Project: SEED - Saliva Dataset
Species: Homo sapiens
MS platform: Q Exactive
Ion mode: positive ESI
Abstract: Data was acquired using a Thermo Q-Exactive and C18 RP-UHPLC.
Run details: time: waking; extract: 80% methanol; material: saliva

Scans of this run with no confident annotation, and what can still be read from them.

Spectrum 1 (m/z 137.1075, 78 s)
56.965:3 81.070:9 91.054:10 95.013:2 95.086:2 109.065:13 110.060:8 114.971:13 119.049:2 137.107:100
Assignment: Ion formula probably C8H13N2+.

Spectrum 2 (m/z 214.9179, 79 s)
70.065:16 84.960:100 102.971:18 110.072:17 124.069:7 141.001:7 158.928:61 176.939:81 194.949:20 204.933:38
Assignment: Reads as inorganic or metal-containing ion.

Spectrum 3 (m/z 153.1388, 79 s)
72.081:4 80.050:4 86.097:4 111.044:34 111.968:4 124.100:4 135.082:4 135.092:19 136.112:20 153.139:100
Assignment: Composition C9H17N2+; not identified further.

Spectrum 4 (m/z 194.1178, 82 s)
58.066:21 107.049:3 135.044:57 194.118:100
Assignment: [M]+ of C11H16NO2; best candidate, uncertain: (4-carboxyphenyl)methyl-trimethylazanium, C[N+](C)(C)Cc1ccc(C(=O)O)cc1.
Ranked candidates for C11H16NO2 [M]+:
- (4-carboxyphenyl)methyl-trimethylazanium, C[N+](C)(C)Cc1ccc(C(=O)O)cc1: 0.58
- (3-carboxyphenyl)methyl-trimethylazanium, C[N+](C)(C)Cc1cccc(C(=O)O)c1: 0.06
- not listed: 0.36
Assigned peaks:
- 194.118 precursor
- 135.044 C8H7O2+ (loss of C3H9N)
- 107.049 C7H7O+ (loss of C4H9NO)
- 58.066 C3H8N+ (loss of C8H8O2)

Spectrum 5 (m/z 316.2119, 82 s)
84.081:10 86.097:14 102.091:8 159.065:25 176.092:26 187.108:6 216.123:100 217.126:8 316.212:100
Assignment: [M+H]+ of C16H29NO5; best candidate, uncertain: COC(=O)CCC(=O)OCCN1C(C)(C)CC(O)CC1(C)C.
Ranked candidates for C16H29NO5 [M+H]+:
- COC(=O)CCC(=O)OCCN1C(C)(C)CC(O)CC1(C)C: 0.64
- C=C(CC(=O)OC)OOCCN1C(C)(C)CC(O)CC1(C)C: 0.06
- COC(=O)CCC(=O)OCCN1C(C)(C)CCC(O)C1(C)C: 0.03
- not listed: 0.27
Assigned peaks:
- 316.212 precursor
- 216.123 C10H18NO4+ (loss of C6H12O)
- 176.092 C7H14NO4+ (loss of C9H16O)
- 159.065 C7H11O4+ (loss of C9H19NO)
- 102.091 C5H12NO+
- 86.097 C5H12N+
- 84.081 C5H10N+

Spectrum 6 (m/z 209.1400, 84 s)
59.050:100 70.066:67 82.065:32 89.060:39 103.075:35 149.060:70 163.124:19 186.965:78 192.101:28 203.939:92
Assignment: Low-mass fragments fit 103.075 C5H11O2+, 89.060 C4H9O2+, 82.065 C5H8N+, 70.066 C4H8N+, 59.050 C3H7O+. No formula scored well. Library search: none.

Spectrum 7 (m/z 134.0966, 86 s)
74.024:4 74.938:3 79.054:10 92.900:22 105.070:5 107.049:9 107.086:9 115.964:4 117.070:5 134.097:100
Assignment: Composition C9H12N+; not identified further.

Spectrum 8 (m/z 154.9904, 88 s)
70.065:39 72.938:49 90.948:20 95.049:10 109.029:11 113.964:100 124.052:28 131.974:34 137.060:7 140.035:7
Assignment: Probably not a sample metabolite as such: iron adduct ion, FeC4H7N2O+.

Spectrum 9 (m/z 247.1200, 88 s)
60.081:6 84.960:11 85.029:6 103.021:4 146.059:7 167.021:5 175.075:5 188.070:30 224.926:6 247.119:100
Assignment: Ion formula probably C12H15N4O2+. This scan alone may not settle the call.
Assigned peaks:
- 247.119 precursor
- 188.070 C11H10NO2+ (loss of CH5N3)
- 175.075 C9H9N3O+•
- 146.059 C9H8NO+ (loss of C3H7N3O)
- 85.029 C4H5O2+ (loss of C8H10N4)
- 60.081 C3H10N+ (loss of C9H5N3O2)

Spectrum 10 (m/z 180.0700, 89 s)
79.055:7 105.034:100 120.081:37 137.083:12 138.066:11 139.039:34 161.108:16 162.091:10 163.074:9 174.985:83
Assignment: Low-mass fragments fit 120.081 C8H10N+. No formula scored well. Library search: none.

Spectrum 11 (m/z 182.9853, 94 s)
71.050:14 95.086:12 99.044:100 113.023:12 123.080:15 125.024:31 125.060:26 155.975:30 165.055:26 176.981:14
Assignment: Reads as inorganic or metal-containing ion. This scan alone may not settle the call.

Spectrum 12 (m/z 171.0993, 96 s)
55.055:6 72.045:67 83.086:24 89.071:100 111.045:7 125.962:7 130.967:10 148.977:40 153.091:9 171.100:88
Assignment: Ion formula probably C7H16NaO3+. Another ion of the same compound would help confirm this.

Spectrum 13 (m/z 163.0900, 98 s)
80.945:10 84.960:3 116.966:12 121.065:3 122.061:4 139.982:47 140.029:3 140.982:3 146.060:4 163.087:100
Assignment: No formula scored well. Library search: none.

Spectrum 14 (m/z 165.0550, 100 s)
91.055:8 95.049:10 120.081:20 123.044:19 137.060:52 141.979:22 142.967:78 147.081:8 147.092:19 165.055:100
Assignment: Precursor loses CO to 137.060, C2H2O to 123.044, C2H2O3 to 91.055. Low-mass fragments fit 137.060 C8H9O2+, 123.044 C7H7O2+, 95.049 C6H7O+, 91.055 C7H7+. No formula scored well. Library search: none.

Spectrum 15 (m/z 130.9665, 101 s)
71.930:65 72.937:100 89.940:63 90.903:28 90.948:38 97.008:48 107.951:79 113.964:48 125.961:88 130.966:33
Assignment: Probably not a sample metabolite as such: iron adduct ion, FeC2H5NO2+.

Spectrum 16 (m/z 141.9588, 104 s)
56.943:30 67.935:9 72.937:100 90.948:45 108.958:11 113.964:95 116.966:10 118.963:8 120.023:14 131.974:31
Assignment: Reads as inorganic or metal-containing ion.

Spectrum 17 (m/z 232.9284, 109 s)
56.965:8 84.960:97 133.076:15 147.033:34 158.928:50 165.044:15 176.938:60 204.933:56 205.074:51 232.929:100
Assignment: Reads as inorganic or metal-containing ion.

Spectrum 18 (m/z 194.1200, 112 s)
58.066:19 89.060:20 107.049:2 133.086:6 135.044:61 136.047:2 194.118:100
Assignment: Likely formula C11H15NO2 ([M+H]+, ion C11H16NO2+).
Ranked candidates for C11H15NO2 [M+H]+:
- Butyl 4-aminobenzoate, CCCCOC(=O)c1ccc(N)cc1: 0.20
- pentyl pyridine-4-carboxylate, CCCCCOC(=O)c1ccncc1: 0.04
- not listed: 0.76
Assigned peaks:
- 194.118 precursor
- 135.044 C8H7O2+ (loss of C3H9N)
- 107.049 C7H7O+ (loss of C4H9NO)
- 58.066 C3H8N+ (loss of C8H8O2)

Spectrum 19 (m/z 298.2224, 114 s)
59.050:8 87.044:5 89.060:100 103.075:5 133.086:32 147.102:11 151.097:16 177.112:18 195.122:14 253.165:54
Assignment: Ion formula probably C13H32NO6+.
Assigned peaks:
- 253.165 C11H25O6+ (loss of C2H7N)
- 195.122 C8H19O5+ (loss of C5H13NO)
- 151.097 C6H15O4+ (loss of C7H17NO2)
- 147.102 C7H15O3+ (loss of C6H17NO3)
- 133.086 C6H13O3+ (loss of C7H19NO3)
- 103.075 C5H11O2+ (loss of C8H21NO4)
- 89.060 C4H9O2+
- 87.044 C4H7O2+
- 59.050 C3H7O+

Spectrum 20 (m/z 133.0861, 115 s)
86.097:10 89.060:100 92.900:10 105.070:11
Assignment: Low-mass fragments fit 89.060 C4H9O2+. No formula scored well. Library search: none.

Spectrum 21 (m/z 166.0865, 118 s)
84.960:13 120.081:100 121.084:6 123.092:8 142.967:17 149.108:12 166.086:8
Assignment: Composition C9H12NO2+; not identified further. This scan alone may not settle the call.
Assigned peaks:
- 166.086 precursor
- 120.081 C8H10N+ (loss of CH2O2)

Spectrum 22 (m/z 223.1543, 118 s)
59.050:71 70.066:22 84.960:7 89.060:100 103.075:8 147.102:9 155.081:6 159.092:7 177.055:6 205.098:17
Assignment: Low-mass fragments fit 147.102 C7H15O3+, 89.060 C4H9O2+, 70.066 C4H8N+, 59.050 C3H7O+. No formula scored well. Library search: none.

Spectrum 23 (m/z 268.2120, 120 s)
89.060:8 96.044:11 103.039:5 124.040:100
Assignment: No formula scored well. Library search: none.

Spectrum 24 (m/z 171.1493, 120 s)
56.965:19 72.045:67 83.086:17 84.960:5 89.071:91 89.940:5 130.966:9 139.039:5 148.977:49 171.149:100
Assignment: [M+H]+ of C9H18N2O; best candidate, uncertain: 3-Cyclohexyl-1,1-dimethylurea, CN(C)C(=O)NC1CCCCC1.
Ranked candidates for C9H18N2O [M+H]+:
- 3-Cyclohexyl-1,1-dimethylurea, CN(C)C(=O)NC1CCCCC1: 0.57
- not listed: 0.43
Assigned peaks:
- 171.149 precursor
- 89.071 C3H9N2O+ (loss of C6H10)
- 83.086 C6H11+ (loss of C3H8N2O)
- 72.045 C3H6NO+ (loss of C6H13N)

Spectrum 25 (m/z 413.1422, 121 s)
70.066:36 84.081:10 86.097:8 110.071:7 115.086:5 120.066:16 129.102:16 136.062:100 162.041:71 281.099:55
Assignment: Likely N6-Threonylcarbamoyladenosine, CC(O)C(NC(=O)Nc1ncnc2c1ncn2C1OC(CO)C(O)C1O)C(=O)O (C15H20N6O8, [M+H]+).
Ranked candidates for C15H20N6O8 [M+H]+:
- N6-Threonylcarbamoyladenosine, CC(O)C(NC(=O)Nc1ncnc2c1ncn2C1OC(CO)C(O)C1O)C(=O)O: 0.73
- CC(O)C(NC(=O)Nc1ncnc2nc[nH]c12)C(=O)OC1OC(CO)C(O)C1O: 0.03
- not listed: 0.24
Assigned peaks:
- 162.041 C6H4N5O+
- 136.062 C5H6N5+ protonated adenine
- 129.102 C6H13N2O+
- 120.066 C4H10NO3+ (piece *NC(C(=O)O)C(C)O)
- 115.086 C5H11N2O+
- 110.071 C5H8N3+
- 86.097 C5H12N+
- 84.081 C5H10N+
- 70.066 C4H8N+

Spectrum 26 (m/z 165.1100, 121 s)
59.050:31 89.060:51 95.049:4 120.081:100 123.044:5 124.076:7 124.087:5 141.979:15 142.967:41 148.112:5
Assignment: Low-mass fragments fit 89.060 C4H9O2+. No formula scored well. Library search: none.

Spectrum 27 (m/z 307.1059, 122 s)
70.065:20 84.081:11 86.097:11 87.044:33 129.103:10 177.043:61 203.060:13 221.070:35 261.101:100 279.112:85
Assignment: Reads as metal adduct ion.

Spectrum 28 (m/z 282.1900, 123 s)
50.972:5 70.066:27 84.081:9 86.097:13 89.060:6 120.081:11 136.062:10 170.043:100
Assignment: Low-mass fragments fit 120.081 C8H10N+, 89.060 C4H9O2+, 86.097 C5H12N+, 84.081 C5H10N+, 70.066 C4H8N+. No formula scored well. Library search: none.

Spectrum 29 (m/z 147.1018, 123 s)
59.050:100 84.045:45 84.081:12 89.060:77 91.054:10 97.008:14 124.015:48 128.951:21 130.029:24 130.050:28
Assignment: Low-mass fragments fit 89.060 C4H9O2+, 84.081 C5H10N+, 59.050 C3H7O+. No formula scored well. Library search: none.

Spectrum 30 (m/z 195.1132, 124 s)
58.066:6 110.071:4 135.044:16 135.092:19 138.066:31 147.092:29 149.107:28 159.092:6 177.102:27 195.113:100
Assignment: Likely formula C10H14N2O2 ([M+H]+, ion C10H15N2O2+).
Assigned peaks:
- 195.113 precursor
- 177.102 C10H13N2O+ (loss of H2O)
- 159.092 C10H11N2+ (loss of 2 H2O)
- 149.107 C9H13N2+ (loss of CH2O2)
- 147.092 C9H11N2+ (loss of CH4O2)
- 135.092 C8H11N2+ (loss of C2H4O2)
- 135.044 C8H7O2+ (loss of C2H8N2)
- 58.066 C3H8N+ (loss of C7H7NO2)

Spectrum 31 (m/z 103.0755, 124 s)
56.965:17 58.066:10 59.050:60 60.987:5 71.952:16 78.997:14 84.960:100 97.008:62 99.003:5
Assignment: Composition C5H11O2+; not identified further. Much of the strong signal is not assigned to this ion.

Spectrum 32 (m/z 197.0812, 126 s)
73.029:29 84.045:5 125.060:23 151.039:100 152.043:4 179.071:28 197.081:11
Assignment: [M+H]+ of C10H12O4; best candidate, uncertain: beta-Hydroxypropiovanillone, COc1cc(C(=O)CCO)ccc1O. Class: Organooxygen compounds.
Ranked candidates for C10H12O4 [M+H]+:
- beta-Hydroxypropiovanillone, COc1cc(C(=O)CCO)ccc1O: 0.56
- 3-hydroxy-1-(3-hydroxy-4-methoxyphenyl)propan-1-one, COc1ccc(C(=O)CCO)cc1O: 0.03
- not listed: 0.41
Assigned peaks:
- 197.081 precursor
- 179.071 C10H11O3+ (loss of H2O)
- 151.039 C8H7O3+ (loss of C2H6O)
- 125.060 C7H9O2+ (loss of C3H4O2)
- 73.029 C3H5O2+ (loss of C7H8O2)

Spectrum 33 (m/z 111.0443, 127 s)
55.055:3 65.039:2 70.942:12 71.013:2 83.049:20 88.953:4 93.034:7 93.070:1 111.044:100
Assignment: Likely formula C6H6O2 ([M+H]+, ion C6H7O2+).
Ranked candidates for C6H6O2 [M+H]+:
- 2-methyl-4h-pyran-4-one, Cc1cc(=O)cco1: 0.16
- 3-methylpyran-4-one, Cc1coccc1=O: 0.05
- not listed: 0.79
Assigned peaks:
- 111.044 precursor
- 93.034 C6H5O+ (loss of H2O)
- 83.049 C5H7O+ (loss of CO)
- 71.013 C3H3O2+ (loss of C3H4)
- 65.039 C5H5+ (loss of CH2O2)
- 55.055 C4H7+ (loss of C2O2)

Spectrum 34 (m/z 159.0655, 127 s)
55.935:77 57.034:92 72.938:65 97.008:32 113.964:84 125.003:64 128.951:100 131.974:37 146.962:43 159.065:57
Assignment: Ion formula probably C7H11O4+. This scan alone may not settle the call. Much of the strong signal is not assigned to this ion.
